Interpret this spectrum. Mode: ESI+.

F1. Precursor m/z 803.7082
**major** 506.393, 521.457 [C33H61O4+], 523.470 [C33H63O4+], 529.390, 530.386, 547.469 [C35H63O4+], 549.491 [C35H65O4+], 575.500 [C37H67O4+], 576.505, 785.717, 786.625
**moderate** 504.373, 531.402, 532.404, 551.506 [C35H67O4+], 573.491 [C37H65O4+], 574.492, 768.629
What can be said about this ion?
C51H95O6+; most likely C51H94O6 as [M+H]+. No structure assigned. Estimated probability 0.87. tR 9.0 min.

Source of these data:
Organism: Homo sapiens
Run details: method: positive ion mode; material: white adipose tissue; time: 7 days; dose: 1 uM
Project: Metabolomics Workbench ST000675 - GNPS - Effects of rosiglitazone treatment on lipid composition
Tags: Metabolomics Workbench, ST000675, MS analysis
